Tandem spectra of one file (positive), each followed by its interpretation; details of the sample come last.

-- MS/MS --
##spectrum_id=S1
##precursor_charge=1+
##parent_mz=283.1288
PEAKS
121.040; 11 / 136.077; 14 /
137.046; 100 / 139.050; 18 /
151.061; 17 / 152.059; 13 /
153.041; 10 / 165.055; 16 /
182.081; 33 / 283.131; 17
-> Tentative composition C13H19N2O5+. This scan alone may not settle the call. It comes off at 34 s.

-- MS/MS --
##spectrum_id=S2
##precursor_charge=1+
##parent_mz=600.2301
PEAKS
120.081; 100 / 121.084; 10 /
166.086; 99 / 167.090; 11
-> Low-mass fragments fit 120.081 C8H10N+. It comes off at 35 s.

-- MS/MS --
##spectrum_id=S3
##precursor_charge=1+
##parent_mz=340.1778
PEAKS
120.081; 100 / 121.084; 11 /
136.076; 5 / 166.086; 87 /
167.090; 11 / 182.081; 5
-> Low-mass fragments fit 136.076 C8H10NO+, 120.081 C8H10N+. It comes off at 36 s.

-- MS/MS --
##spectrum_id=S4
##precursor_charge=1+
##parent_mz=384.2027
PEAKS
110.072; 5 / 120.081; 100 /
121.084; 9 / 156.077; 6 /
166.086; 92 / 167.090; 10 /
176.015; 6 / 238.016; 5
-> Low-mass fragments fit 156.077 C6H10N3O2+, 120.081 C8H10N+. Candidate ion formulas, none certain: C20H26N5O3+ (71% of fragment height). It comes off at 36 s.

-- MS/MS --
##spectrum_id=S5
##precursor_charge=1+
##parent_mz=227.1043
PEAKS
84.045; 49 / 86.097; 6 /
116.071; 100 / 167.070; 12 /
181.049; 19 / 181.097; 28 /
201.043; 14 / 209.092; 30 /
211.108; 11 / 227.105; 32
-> Low-mass fragments fit 116.071 C5H10NO2+, 86.097 C5H12N+, 84.045 C4H6NO+. It comes off at 39 s.

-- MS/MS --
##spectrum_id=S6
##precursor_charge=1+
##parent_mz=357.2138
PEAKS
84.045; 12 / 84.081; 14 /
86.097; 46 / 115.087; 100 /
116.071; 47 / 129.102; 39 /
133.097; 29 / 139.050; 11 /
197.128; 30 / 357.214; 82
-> Likely formula C16H28N4O5 ([M+H]+, ion C16H29N4O5+). It comes off at 43 s.
Annotated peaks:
  84.045: C4H6NO+
  84.081: C5H10N+
  86.097: C5H12N+
  115.087: C5H11N2O+
  116.071: C5H10NO2+
  129.102: C6H13N2O+
  133.097: C5H13N2O2+
  139.050: C6H7N2O2+
  197.128: C10H17N2O2+
  357.214: C16H29N4O5+ (precursor)

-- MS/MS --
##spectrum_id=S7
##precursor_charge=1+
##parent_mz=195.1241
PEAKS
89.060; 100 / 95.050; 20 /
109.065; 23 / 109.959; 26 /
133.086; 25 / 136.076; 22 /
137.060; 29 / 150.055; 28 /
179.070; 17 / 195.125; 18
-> Low-mass fragments fit 136.076 C8H10NO+, 133.086 C6H13O3+, 89.060 C4H9O2+. It comes off at 43 s.

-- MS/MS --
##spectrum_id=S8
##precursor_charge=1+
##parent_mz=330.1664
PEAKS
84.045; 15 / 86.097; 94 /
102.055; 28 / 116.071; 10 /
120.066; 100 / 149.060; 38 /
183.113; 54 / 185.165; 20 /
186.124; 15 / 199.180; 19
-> Likely formula C14H23N3O6 ([M+H]+, ion C14H24N3O6+). This scan alone may not settle the call. It comes off at 50 s.
Structure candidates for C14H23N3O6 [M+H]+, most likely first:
  CC(=O)NC(C)C(=O)NC(C(=O)N1CCCC1C(=O)O)C(C)O (in silico) (11%)
  none of these (89%)
Annotated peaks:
  84.045: C4H6NO+
  86.097: C5H12N+
  102.055: C4H8NO2+
  116.071: C5H10NO2+
  120.066: C4H10NO3+
  149.060: C9H9O2+
  183.113: C9H15N2O2+
  185.165: C10H21N2O+
  186.124: C8H16N3O2+
  199.180: C11H23N2O+

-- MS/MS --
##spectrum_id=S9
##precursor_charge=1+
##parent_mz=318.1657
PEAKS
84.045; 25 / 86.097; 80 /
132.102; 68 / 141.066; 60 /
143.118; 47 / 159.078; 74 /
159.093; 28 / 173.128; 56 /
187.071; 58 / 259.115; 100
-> Likely formula C13H23N3O6 ([M+H]+, ion C13H24N3O6+). It comes off at 56 s.
Annotated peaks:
  84.045: C4H6NO+
  86.097: C5H12N+
  132.102: C6H14NO2+
  141.066: C6H9N2O2+
  143.118: C7H15N2O+
  159.078: C9H9N3+•
  173.128: C8H17N2O2+
  187.071: C7H11N2O4+

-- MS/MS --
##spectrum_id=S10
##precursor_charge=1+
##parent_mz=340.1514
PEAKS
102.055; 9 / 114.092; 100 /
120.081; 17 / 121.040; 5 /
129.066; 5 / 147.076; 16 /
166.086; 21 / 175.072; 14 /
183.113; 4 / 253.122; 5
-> Tentatively Ser-Ser-Phe, NC(CO)C(=O)NC(CO)C(=O)NC(Cc1ccccc1)C(=O)O or a related isomer (C15H21N3O6, [M+H]+). It comes off at 63 s.
Structure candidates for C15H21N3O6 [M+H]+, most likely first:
  Ser-Ser-Phe, NC(CO)C(=O)NC(CO)C(=O)NC(Cc1ccccc1)C(=O)O (32%)
  none of these (68%)
Annotated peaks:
  102.055: C4H8NO2+
  114.092: C6H12NO+
  120.081: C8H10N+
  121.040: C6H5N2O+
  129.066: C5H9N2O2+
  147.076: C5H11N2O3+
  166.086: C9H12NO2+
  175.072: C6H11N2O4+
  183.113: C9H15N2O2+

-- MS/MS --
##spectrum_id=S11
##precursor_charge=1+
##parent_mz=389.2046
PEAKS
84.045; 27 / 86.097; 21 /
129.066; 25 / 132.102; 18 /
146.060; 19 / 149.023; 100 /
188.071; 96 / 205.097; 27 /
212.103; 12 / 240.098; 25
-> Likely formula C16H28N4O7 ([M+H]+, ion C16H29N4O7+). This scan alone may not settle the call. It comes off at 66 s.
Structure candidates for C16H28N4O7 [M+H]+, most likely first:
  Gln-Glu-Ile, CCC(C)C(NC(=O)C(CCC(=O)O)NC(=O)C(N)CCC(N)=O)C(=O)O (5%)
  Gln-Glu-Leu, CC(C)CC(NC(=O)C(CCC(=O)O)NC(=O)C(N)CCC(N)=O)C(=O)O (5%)
  none of these (90%)
Annotated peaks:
  84.045: C4H6NO+
  86.097: C5H12N+
  129.066: C5H9N2O2+
  132.102: C6H14NO2+
  146.060: C9H8NO+
  149.023: C8H5O3+
  188.071: C11H10NO2+
  205.097: C11H13N2O2+
  212.103: C9H14N3O3+
  240.098: C10H14N3O4+

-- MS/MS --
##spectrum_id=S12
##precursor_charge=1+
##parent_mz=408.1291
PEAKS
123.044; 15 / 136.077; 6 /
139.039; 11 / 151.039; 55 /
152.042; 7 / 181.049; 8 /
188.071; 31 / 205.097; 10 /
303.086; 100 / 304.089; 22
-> Low-mass fragments fit 139.039 C7H7O3+, 123.044 C7H7O2+. It comes off at 71 s.

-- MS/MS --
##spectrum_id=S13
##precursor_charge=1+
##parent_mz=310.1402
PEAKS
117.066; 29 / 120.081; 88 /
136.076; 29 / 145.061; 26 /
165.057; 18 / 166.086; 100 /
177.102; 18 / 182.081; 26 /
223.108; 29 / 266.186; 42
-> Tentatively Ser-Gly-Phe, NC(CO)C(=O)NCC(=O)NC(Cc1ccccc1)C(=O)O or a related isomer (C14H19N3O5, [M+H]+). It comes off at 74 s.
Structure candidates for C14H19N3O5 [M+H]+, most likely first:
  Ser-Gly-Phe, NC(CO)C(=O)NCC(=O)NC(Cc1ccccc1)C(=O)O (59%)
  none of these (41%)
Annotated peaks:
  117.066: C4H9N2O2+
  120.081: C8H10N+
  136.076: C8H10NO+
  145.061: C5H9N2O3+
  165.057: C12H7N+•
  166.086: C9H12NO2+
  177.102: C10H13N2O+
  182.081: C9H12NO3+
  223.108: C11H15N2O3+ (C3H5NO2 lost)

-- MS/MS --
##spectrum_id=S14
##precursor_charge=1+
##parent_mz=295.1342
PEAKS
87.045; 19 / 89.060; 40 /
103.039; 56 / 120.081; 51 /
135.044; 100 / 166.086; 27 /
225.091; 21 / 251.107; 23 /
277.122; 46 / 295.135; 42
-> Low-mass fragments fit 120.081 C8H10N+, 103.039 C4H7O3+, 89.060 C4H9O2+, 87.045 C4H7O2+. It comes off at 100 s.

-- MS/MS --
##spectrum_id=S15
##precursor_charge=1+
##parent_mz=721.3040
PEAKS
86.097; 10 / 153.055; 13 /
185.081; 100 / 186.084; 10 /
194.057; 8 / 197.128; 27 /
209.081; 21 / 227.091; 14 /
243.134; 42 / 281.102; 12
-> Low-mass fragments fit 153.055 C8H9O3+, 86.097 C5H12N+. It comes off at 113 s.

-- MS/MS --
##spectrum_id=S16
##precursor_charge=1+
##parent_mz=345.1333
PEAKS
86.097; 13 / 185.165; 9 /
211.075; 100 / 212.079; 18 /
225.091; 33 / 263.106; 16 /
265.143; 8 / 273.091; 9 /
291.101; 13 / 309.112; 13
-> Mass differences fit 2 H2O to 309.112, 3 H2O to 291.101. Low-mass fragments fit 86.097 C5H12N+. It comes off at 147 s.

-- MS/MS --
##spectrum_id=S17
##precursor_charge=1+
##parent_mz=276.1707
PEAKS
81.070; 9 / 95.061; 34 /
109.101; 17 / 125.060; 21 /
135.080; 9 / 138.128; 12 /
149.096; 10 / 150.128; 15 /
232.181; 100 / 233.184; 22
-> Tentative composition C15H22N3O2+. This scan alone may not settle the call. It comes off at 181 s.
Structure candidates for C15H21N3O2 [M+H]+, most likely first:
  CCCCCc1cccn1C(Cc1cnc[nH]1)C(=O)O (in silico) (10%)
  none of these (90%)
Annotated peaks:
  81.070: C6H9+
  95.061: C5H7N2+
  109.101: C8H13+
  125.060: C7H9O2+
  138.128: C9H16N+
  149.096: C10H13O+
  150.128: C10H16N+
  232.181: C14H22N3+ (CO2 lost)

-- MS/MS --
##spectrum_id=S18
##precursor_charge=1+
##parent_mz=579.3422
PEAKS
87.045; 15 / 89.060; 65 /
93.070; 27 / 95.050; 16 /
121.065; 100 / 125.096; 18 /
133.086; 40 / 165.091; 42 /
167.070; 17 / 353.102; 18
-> Low-mass fragments fit 133.086 C6H13O3+, 121.065 C8H9O+, 95.050 C6H7O+, 93.070 C7H9+, 89.060 C4H9O2+, 87.045 C4H7O2+. It comes off at 220 s.

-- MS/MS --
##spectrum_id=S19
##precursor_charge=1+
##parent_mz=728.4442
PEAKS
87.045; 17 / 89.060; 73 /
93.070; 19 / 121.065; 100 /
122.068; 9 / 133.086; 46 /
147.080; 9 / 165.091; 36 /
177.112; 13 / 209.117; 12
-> Tentatively OCCOCCOCCOCCOCCOCCOCCOCCOCCOCCOCCOCCOCCOCCOc1ccccc1 (C34H62O15, [M+NH4]+). Likely class: Phenol ethers. It comes off at 224 s.
Structure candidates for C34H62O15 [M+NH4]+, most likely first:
  OCCOCCOCCOCCOCCOCCOCCOCCOCCOCCOCCOCCOCCOCCOc1ccccc1 (64%)
  none of these (36%)
Annotated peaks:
  87.045: C4H7O2+
  89.060: C4H9O2+
  93.070: C7H9+
  121.065: C8H9O+
  133.086: C6H13O3+
  147.080: C10H11O+
  165.091: C10H13O2+
  177.112: C8H17O4+
  209.117: C12H17O3+

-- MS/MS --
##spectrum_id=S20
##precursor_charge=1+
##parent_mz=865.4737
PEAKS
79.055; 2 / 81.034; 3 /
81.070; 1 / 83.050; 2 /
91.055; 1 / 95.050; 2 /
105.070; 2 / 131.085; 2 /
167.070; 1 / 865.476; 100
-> Low-mass fragments fit 131.085 C10H11+, 105.070 C8H9+, 95.050 C6H7O+, 91.055 C7H7+, 83.050 C5H7O+, 81.070 C6H9+, 81.034 C5H5O+, 79.055 C6H7+. It comes off at 228 s.

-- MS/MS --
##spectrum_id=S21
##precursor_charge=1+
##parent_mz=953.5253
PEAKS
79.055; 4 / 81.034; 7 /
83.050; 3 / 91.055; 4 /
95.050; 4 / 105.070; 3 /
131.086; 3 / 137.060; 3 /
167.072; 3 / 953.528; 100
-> Low-mass fragments fit 131.086 C10H11+, 105.070 C8H9+, 95.050 C6H7O+, 91.055 C7H7+, 83.050 C5H7O+, 81.034 C5H5O+, 79.055 C6H7+. It comes off at 231 s.

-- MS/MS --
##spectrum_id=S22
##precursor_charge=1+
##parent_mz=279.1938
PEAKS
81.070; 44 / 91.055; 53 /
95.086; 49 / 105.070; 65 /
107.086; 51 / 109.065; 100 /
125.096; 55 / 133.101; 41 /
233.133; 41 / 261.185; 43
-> Low-mass fragments fit 133.101 C10H13+, 109.065 C7H9O+, 107.086 C8H11+, 95.086 C7H11+, 81.070 C6H9+. It comes off at 249 s.

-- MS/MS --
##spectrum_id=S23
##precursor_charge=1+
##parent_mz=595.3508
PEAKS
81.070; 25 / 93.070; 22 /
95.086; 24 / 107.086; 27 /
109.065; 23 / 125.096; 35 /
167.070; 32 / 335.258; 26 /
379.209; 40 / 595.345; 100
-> Low-mass fragments fit 109.065 C7H9O+, 107.086 C8H11+, 95.086 C7H11+, 93.070 C7H9+, 81.070 C6H9+. It comes off at 250 s.

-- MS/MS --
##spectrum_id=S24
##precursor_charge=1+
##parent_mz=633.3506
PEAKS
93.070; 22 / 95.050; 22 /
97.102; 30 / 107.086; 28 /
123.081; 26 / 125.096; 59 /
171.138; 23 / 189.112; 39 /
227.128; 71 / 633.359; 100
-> Low-mass fragments fit 107.086 C8H11+, 97.102 C7H13+, 95.050 C6H7O+, 93.070 C7H9+. It comes off at 260 s.

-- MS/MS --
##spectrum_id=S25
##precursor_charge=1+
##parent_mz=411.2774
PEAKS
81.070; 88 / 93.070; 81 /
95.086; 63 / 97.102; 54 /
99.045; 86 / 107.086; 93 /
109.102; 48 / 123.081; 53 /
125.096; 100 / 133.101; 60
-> Low-mass fragments fit 133.101 C10H13+, 109.102 C8H13+, 107.086 C8H11+, 99.045 C5H7O2+, 97.102 C7H13+, 95.086 C7H11+, 93.070 C7H9+, 81.070 C6H9+. It comes off at 261 s.

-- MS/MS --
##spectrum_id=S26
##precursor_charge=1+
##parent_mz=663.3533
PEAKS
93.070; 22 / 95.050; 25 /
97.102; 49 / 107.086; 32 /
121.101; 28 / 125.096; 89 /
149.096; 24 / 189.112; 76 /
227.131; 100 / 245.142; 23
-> Low-mass fragments fit 149.096 C10H13O+, 121.101 C9H13+, 107.086 C8H11+, 97.102 C7H13+, 95.050 C6H7O+, 93.070 C7H9+. It comes off at 271 s.

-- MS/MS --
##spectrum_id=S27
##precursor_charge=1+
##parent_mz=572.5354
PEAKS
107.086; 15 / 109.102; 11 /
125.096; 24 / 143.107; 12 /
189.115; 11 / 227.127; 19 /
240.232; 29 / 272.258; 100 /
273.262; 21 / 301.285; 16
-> Low-mass fragments fit 143.107 C8H15O2+, 109.102 C8H13+, 107.086 C8H11+. It comes off at 273 s.

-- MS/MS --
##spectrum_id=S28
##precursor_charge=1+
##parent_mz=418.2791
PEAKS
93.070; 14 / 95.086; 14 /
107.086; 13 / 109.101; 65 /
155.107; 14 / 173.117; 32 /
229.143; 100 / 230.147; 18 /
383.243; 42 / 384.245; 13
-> Tentative composition C21H40NO7+. It comes off at 284 s.
Annotated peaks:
  93.070: C7H9+
  95.086: C7H11+
  107.086: C8H11+
  109.101: C8H13+
  155.107: C9H15O2+
  173.117: C9H17O3+
  229.143: C12H21O4+
  383.243: C21H35O6+ (H2O + NH3 lost)

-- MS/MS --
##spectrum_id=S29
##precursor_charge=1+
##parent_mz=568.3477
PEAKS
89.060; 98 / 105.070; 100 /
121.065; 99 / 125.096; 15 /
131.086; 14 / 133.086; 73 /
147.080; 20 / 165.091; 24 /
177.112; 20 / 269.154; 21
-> Likely formula C30H46O9 ([M+NH4]+, ion C30H50NO9+). It comes off at 294 s.
Structure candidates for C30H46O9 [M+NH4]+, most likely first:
  CC(c1ccccc1)c1ccc(OCCOCCOCCOCCOCCOCCOCCOCCO)cc1 (in silico) (10%)
  none of these (90%)
Annotated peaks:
  89.060: C4H9O2+
  105.070: C8H9+
  121.065: C8H9O+
  131.086: C10H11+
  133.086: C6H13O3+
  147.080: C10H11O+
  165.091: C10H13O2+
  177.112: C8H17O4+
  269.154: C18H21O2+

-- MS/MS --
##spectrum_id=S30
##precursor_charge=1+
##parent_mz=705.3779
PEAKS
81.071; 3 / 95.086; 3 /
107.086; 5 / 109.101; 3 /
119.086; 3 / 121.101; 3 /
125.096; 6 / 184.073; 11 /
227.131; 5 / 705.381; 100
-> Low-mass fragments fit 121.101 C9H13+, 119.086 C9H11+, 109.101 C8H13+, 107.086 C8H11+, 95.086 C7H11+, 81.071 C6H9+. It comes off at 294 s.

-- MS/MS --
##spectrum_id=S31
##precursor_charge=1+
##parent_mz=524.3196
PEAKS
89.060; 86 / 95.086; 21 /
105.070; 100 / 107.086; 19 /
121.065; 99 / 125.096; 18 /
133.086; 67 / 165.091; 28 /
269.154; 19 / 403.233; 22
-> Tentative composition C28H46NO8+. It comes off at 294 s.
Annotated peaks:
  95.086: C7H11+
  105.070: C8H9+
  107.086: C8H11+
  121.065: C8H9O+
  165.091: C10H13O2+
  269.154: C18H21O2+
  403.233: C20H35O8+

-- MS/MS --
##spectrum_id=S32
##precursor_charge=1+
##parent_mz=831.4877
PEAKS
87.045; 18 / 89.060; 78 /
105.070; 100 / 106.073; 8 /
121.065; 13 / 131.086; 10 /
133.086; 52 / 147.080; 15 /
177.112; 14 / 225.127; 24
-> Tentative composition C46H71O13+. Another ion of the same compound would help confirm this. It comes off at 319 s.
Annotated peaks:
  87.045: C4H7O2+
  105.070: C8H9+
  121.065: C8H9O+
  131.086: C10H11+
  147.080: C10H11O+
  225.127: C16H17O+

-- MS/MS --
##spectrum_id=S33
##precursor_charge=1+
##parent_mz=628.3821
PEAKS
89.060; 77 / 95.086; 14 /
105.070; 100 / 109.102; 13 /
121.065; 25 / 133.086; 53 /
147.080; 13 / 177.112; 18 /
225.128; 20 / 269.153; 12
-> Low-mass fragments fit 133.086 C6H13O3+, 121.065 C8H9O+, 109.102 C8H13+, 105.070 C8H9+, 95.086 C7H11+, 89.060 C4H9O2+. Candidate ion formulas, none certain: C34H55NNaO8+ (96% of fragment height). It comes off at 321 s.

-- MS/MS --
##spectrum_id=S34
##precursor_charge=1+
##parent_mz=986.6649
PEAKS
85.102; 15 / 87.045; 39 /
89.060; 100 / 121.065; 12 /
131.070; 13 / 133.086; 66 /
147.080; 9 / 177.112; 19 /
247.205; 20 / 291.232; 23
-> Tentatively CCCCCCCCCc1ccc(OCCOCCOCCOCCOCCOCCOCCOCCOCCOCCOCCOCCOCCOCCOCCOCCOCCO)cc1 (C49H92O18, [M+NH4]+). It comes off at 322 s.
Structure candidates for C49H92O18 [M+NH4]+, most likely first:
  CCCCCCCCCc1ccc(OCCOCCOCCOCCOCCOCCOCCOCCOCCOCCOCCOCCOCCOCCOCCOCCOCCO)cc1 (60%)
  none of these (40%)
Annotated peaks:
  85.102: C6H13+
  87.045: C4H7O2+
  89.060: C4H9O2+
  121.065: C8H9O+
  131.070: C6H11O3+
  133.086: C6H13O3+
  147.080: C10H11O+
  177.112: C8H17O4+
  247.205: C17H27O+
  291.232: C19H31O2+

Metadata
Listed for the study as a whole: Homo sapiens, environmental samples
Instrument: Orbitrap (Q-Exactive)
Study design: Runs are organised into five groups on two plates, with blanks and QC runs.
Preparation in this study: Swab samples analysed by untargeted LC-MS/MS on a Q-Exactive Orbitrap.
Sample metadata: material: swab
Accession: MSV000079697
